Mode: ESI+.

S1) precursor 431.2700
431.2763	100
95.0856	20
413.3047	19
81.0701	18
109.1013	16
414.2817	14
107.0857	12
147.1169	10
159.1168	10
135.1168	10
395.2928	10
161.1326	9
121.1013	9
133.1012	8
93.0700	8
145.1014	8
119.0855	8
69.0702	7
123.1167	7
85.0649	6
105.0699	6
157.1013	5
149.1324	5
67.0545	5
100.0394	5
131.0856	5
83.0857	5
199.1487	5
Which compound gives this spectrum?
Neutral losses: HCl to 395.2928. Low-mass fragments fit 161.1326 C12H17+, 159.1168 C12H15+, 157.1013 C12H13+, 149.1324 C11H17+, 147.1169 C11H15+, 145.1014 C11H13+, 135.1168 C10H15+, 133.1012 C10H13+, 131.0856 C10H11+, 123.1167 C9H15+, 121.1013 C9H13+, 119.0855 C9H11+, 109.1013 C8H13+, 107.0857 C8H11+, 105.0699 C8H9+, 100.0394 C4H6NO2+, 95.0856 C7H11+, 93.0700 C7H9+, 83.0857 C6H11+, 81.0701 C6H9+, 69.0702 C5H9+, 67.0545 C5H7+. RT = 4.3 min

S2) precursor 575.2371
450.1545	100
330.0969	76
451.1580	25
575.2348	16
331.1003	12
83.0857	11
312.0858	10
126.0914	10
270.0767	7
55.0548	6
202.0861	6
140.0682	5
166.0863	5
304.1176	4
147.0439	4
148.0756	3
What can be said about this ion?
Low-mass fragments fit 83.0857 C6H11+, 55.0548 C4H7+. RT = 4.3 min

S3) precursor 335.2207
299.2358	100
317.2108	60	C20H29O3+
281.2257	57
147.1167	57	C11H15+
135.1168	53	C10H15+
109.1013	52	C8H13+
107.0855	51	C8H11+
317.2476	48
149.1326	46	C11H17+
121.1012	44	C9H13+
271.2053	38	C19H27O+
159.1169	38	C12H15+
95.0856	37	C7H11+
81.0700	35	C6H9+
161.1326	35	C12H17+
133.1012	34	C10H13+
93.0700	32	C7H9+
300.2396	28
173.1327	27	C13H17+
145.1012	27	C11H13+
119.0855	24	C9H11+
123.1167	24	C9H15+
105.0699	24	C8H9+
149.0962	24	C10H13O+
255.2106	23	C19H27+
175.1481	20	C13H19+
335.2198	19	C20H31O4+ (precursor)
215.1434	18	C15H19O+
Best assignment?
Best ion formula, uncertain: C20H31O4+. RT = 4.3 min

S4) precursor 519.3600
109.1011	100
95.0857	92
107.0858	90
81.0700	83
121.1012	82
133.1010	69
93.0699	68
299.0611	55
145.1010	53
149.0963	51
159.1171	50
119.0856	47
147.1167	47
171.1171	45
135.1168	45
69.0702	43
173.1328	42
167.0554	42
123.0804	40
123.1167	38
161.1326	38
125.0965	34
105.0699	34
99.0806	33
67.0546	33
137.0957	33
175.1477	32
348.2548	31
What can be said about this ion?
Low-mass fragments fit 173.1328 C13H17+, 171.1171 C13H15+, 161.1326 C12H17+, 159.1171 C12H15+, 147.1167 C11H15+, 145.1010 C11H13+, 135.1168 C10H15+, 133.1010 C10H13+, 125.0965 C8H13O+, 123.1167 C9H15+, 121.1012 C9H13+, 119.0856 C9H11+, 109.1011 C8H13+, 107.0858 C8H11+, 105.0699 C8H9+, 95.0857 C7H11+, 93.0699 C7H9+, 81.0700 C6H9+, 69.0702 C5H9+, 67.0546 C5H7+. RT = 4.2 min

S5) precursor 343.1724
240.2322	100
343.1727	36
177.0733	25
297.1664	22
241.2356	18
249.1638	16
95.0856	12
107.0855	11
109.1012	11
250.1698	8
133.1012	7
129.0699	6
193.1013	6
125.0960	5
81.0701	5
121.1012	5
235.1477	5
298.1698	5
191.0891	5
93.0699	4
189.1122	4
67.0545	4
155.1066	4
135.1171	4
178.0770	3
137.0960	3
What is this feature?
Neutral losses: CH2O2 to 297.1664. Low-mass fragments fit 133.1012 C10H13+, 129.0699 C10H9+, 121.1012 C9H13+, 109.1012 C8H13+, 107.0855 C8H11+, 95.0856 C7H11+, 81.0701 C6H9+. RT = 4.2 min

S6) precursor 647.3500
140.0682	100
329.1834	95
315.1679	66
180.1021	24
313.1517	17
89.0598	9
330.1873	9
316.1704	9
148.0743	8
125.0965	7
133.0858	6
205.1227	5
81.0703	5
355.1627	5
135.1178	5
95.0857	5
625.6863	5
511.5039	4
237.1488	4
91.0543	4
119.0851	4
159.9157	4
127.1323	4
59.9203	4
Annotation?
Low-mass fragments fit 125.0965 C8H13O+, 89.0598 C4H9O2+, 81.0703 C6H9+. RT = 4.3 min

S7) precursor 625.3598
182.1176	100	C10H16NO2+
291.1699	54	C16H23N2O3+
307.2010	49	C17H27N2O3+
150.0914	41	C9H12NO+
108.0807	18	C7H10N+
166.0863	18	C9H12NO2+
275.1751	16	C16H23N2O2+
208.0969	16	C11H14NO3+
333.1807	14	C18H25N2O4+
308.2050	10
183.1211	8
292.1725	8
180.1023	6	C10H14NO2+
126.0913	6	C7H12NO+
233.1653	4	C14H21N2O+
301.1537	4	C17H21N2O3+
303.1696	4
276.1783	3
What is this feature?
Best ion formula, uncertain: C34H49N4O7+. RT = 4.3 min

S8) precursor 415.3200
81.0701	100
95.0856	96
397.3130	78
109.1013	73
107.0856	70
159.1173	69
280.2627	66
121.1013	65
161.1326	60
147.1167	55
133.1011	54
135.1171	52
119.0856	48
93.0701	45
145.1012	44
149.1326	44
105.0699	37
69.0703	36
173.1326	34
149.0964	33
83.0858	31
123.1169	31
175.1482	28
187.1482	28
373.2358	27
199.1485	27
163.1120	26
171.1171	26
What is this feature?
Low-mass fragments fit 173.1326 C13H17+, 171.1171 C13H15+, 161.1326 C12H17+, 159.1173 C12H15+, 149.1326 C11H17+, 149.0964 C10H13O+, 147.1167 C11H15+, 145.1012 C11H13+, 135.1171 C10H15+, 133.1011 C10H13+, 123.1169 C9H15+, 121.1013 C9H13+, 119.0856 C9H11+, 109.1013 C8H13+, 107.0856 C8H11+, 105.0699 C8H9+, 95.0856 C7H11+, 93.0701 C7H9+, 83.0858 C6H11+, 81.0701 C6H9+, 69.0703 C5H9+. RT = 4.3 min

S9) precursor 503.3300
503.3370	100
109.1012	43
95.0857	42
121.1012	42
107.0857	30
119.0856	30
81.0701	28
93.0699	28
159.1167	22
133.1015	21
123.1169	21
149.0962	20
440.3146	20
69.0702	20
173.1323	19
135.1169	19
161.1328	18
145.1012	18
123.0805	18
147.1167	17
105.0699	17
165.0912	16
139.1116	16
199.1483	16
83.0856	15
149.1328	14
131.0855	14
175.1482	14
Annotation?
Tentative formulas, best first: C29H47N2O3S+, score 0.20; C37H43O+, score 0.11. Low-mass fragments fit 173.1323 C13H17+, 161.1328 C12H17+, 159.1167 C12H15+, 149.1328 C11H17+, 147.1167 C11H15+, 145.1012 C11H13+, 135.1169 C10H15+, 133.1015 C10H13+, 131.0855 C10H11+, 123.1169 C9H15+, 121.1012 C9H13+, 119.0856 C9H11+, 109.1012 C8H13+, 107.0857 C8H11+, 105.0699 C8H9+, 95.0857 C7H11+, 93.0699 C7H9+, 83.0856 C6H11+, 81.0701 C6H9+, 69.0702 C5H9+. RT = 4.3 min

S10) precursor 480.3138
75.0266	100	C3H7S+
95.0856	75	C7H11+
149.0963	74	C10H13O+
480.3152	69	C27H46NO4S+ (precursor)
462.3037	62	C27H44NO3S+
109.1013	60	C8H13+
409.2710	52
81.0701	51	C6H9+
307.2413	47
159.1168	46	C12H15+
107.0856	43	C8H11+
335.2365	42	C24H31O+
121.1011	41	C9H13+
124.0428	39	C3H10NO2S+
147.1165	37	C11H15+
353.2480	34	C24H33O2+
145.1011	33	C11H13+
135.1167	32	C10H15+
325.2516	31	C23H33O+
161.1327	31	C12H17+
199.1479	31	C15H19+
189.1273	30	C13H17O+
444.2920	30	C27H42NO2S+
93.0700	30	C7H9+
105.0698	30	C8H9+
213.1638	28	C16H21+
119.0857	28	C9H11+
463.3048	28
Annotation?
Best ion formula, uncertain: C27H46NO4S+. RT = 4.3 min.
Structure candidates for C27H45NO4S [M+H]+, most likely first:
  CSCCNC(=O)CCC(C)C1CCC2C3C(=O)C(O)C4CC(O)CCC4(C)C3CCC12C (in silico), p=10%
  something else, p=90%

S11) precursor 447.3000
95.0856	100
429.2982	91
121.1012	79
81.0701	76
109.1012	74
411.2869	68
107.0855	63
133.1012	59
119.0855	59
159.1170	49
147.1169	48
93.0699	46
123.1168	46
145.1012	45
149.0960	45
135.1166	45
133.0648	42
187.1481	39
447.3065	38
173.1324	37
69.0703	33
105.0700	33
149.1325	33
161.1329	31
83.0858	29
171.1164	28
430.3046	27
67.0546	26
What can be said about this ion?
Low-mass fragments fit 173.1324 C13H17+, 171.1164 C13H15+, 161.1329 C12H17+, 159.1170 C12H15+, 149.1325 C11H17+, 147.1169 C11H15+, 145.1012 C11H13+, 135.1166 C10H15+, 133.1012 C10H13+, 123.1168 C9H15+, 121.1012 C9H13+, 119.0855 C9H11+, 109.1012 C8H13+, 107.0855 C8H11+, 105.0700 C8H9+, 95.0856 C7H11+, 93.0699 C7H9+, 83.0858 C6H11+, 81.0701 C6H9+, 69.0703 C5H9+, 67.0546 C5H7+. RT = 4.3 min

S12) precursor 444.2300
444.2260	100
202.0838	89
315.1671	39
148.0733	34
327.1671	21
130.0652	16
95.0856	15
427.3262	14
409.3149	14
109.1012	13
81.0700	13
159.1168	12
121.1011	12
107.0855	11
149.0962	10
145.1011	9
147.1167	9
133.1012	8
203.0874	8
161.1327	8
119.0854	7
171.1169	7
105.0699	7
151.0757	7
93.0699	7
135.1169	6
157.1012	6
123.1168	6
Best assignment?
Low-mass fragments fit 171.1169 C13H15+, 161.1327 C12H17+, 159.1168 C12H15+, 157.1012 C12H13+, 147.1167 C11H15+, 145.1011 C11H13+, 135.1169 C10H15+, 133.1012 C10H13+, 130.0652 C9H8N+, 123.1168 C9H15+, 121.1011 C9H13+, 119.0854 C9H11+, 109.1012 C8H13+, 107.0855 C8H11+, 105.0699 C8H9+, 95.0856 C7H11+, 93.0699 C7H9+, 81.0700 C6H9+. Possible markers: 130.0652 (indole methylene). RT = 4.2 min

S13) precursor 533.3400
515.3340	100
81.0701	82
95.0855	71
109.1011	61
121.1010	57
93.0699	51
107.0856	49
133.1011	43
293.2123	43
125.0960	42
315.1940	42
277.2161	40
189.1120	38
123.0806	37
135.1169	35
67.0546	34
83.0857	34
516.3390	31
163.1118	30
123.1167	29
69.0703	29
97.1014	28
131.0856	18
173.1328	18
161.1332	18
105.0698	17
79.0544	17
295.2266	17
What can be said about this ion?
Low-mass fragments fit 173.1328 C13H17+, 161.1332 C12H17+, 135.1169 C10H15+, 133.1011 C10H13+, 131.0856 C10H11+, 123.1167 C9H15+, 121.1010 C9H13+, 109.1011 C8H13+, 107.0856 C8H11+, 105.0698 C8H9+, 97.1014 C7H13+, 95.0855 C7H11+, 93.0699 C7H9+, 83.0857 C6H11+, 81.0701 C6H9+, 79.0544 C6H7+, 69.0703 C5H9+, 67.0546 C5H7+. RT = 4.2 min

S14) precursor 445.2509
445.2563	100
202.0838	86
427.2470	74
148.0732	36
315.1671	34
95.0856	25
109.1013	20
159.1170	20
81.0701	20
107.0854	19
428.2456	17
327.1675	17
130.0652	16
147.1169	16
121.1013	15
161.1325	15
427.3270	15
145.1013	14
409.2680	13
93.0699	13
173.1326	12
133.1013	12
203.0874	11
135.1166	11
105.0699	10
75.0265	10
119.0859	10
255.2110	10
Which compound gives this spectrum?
Low-mass fragments fit 173.1326 C13H17+, 161.1325 C12H17+, 159.1170 C12H15+, 147.1169 C11H15+, 145.1013 C11H13+, 135.1166 C10H15+, 133.1013 C10H13+, 130.0652 C9H8N+, 121.1013 C9H13+, 119.0859 C9H11+, 109.1013 C8H13+, 107.0854 C8H11+, 105.0699 C8H9+, 95.0856 C7H11+, 93.0699 C7H9+, 81.0701 C6H9+. Possible markers: 130.0652 (indole methylene). RT = 4.2 min

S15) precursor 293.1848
168.1020	100	C9H14NO2+
108.0808	26	C7H10N+
150.0914	13	C9H12NO+
169.1055	9
293.1845	7	C16H25N2O3+ (precursor)
126.0914	6	C7H12NO+
83.0857	5	C6H11+
95.0854	4	C7H11+
275.1742	4
81.0701	4
275.2007	4
151.1114	3
Best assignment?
Composition C16H25N2O3+; not identified further. A better scan would help confirm this. RT = 4.2 min

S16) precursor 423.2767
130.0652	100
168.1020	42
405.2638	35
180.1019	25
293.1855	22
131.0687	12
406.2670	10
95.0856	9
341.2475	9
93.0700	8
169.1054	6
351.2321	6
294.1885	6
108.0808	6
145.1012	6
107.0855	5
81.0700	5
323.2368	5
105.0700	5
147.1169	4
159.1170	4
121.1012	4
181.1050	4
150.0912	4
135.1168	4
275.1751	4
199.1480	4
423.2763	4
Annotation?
Low-mass fragments fit 145.1012 C11H13+, 130.0652 C9H8N+, 108.0808 C7H10N+, 107.0855 C8H11+, 95.0856 C7H11+, 93.0700 C7H9+, 81.0700 C6H9+. Possible markers: 130.0652 (indole methylene). RT = 4.2 min

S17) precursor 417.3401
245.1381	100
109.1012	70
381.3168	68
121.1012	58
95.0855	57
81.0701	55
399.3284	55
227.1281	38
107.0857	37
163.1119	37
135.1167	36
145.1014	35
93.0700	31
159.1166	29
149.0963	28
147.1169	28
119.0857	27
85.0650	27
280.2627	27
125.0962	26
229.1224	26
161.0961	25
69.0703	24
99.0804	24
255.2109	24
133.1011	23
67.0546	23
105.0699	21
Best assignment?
Neutral losses: H2O to 399.3284. Low-mass fragments fit 159.1166 C12H15+, 147.1169 C11H15+, 145.1014 C11H13+, 135.1167 C10H15+, 133.1011 C10H13+, 121.1012 C9H13+, 119.0857 C9H11+, 109.1012 C8H13+, 107.0857 C8H11+, 105.0699 C8H9+, 95.0855 C7H11+, 93.0700 C7H9+, 81.0701 C6H9+, 69.0703 C5H9+, 67.0546 C5H7+. RT = 4.2 min

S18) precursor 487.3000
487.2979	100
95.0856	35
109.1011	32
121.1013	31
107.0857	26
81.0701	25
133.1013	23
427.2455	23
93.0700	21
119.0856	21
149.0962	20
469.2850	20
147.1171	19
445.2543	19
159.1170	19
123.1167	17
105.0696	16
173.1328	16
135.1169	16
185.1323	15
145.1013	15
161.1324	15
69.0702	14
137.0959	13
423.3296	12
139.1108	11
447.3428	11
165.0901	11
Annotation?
Tentative formulas, best first: C24H43N2O8+, score 0.10. Neutral losses: C3H6 to 445.2543. Low-mass fragments fit 173.1328 C13H17+, 161.1324 C12H17+, 159.1170 C12H15+, 147.1171 C11H15+, 145.1013 C11H13+, 135.1169 C10H15+, 133.1013 C10H13+, 123.1167 C9H15+, 121.1013 C9H13+, 119.0856 C9H11+, 109.1011 C8H13+, 107.0857 C8H11+, 105.0696 C8H9+, 95.0856 C7H11+, 93.0700 C7H9+, 81.0701 C6H9+, 69.0702 C5H9+. RT = 4.2 min

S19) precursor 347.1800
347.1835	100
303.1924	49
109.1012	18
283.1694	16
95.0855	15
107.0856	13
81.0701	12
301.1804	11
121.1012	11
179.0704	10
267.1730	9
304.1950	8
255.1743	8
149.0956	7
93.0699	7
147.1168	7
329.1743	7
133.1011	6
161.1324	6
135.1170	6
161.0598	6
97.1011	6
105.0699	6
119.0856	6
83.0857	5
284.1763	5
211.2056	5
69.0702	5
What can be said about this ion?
Low-mass fragments fit 161.1324 C12H17+, 147.1168 C11H15+, 135.1170 C10H15+, 133.1011 C10H13+, 121.1012 C9H13+, 119.0856 C9H11+, 109.1012 C8H13+, 107.0856 C8H11+, 105.0699 C8H9+, 97.1011 C7H13+, 95.0855 C7H11+, 93.0699 C7H9+, 83.0857 C6H11+, 81.0701 C6H9+, 69.0702 C5H9+. RT = 4.3 min

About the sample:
Organism or sample type: Rattus norvegicus
MS platform: Q Exactive
Preparation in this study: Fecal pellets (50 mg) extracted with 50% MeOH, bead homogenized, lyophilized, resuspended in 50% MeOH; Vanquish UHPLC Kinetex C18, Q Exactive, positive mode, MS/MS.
Sample metadata: material: feces
Project: ONR RatStudy
Accession: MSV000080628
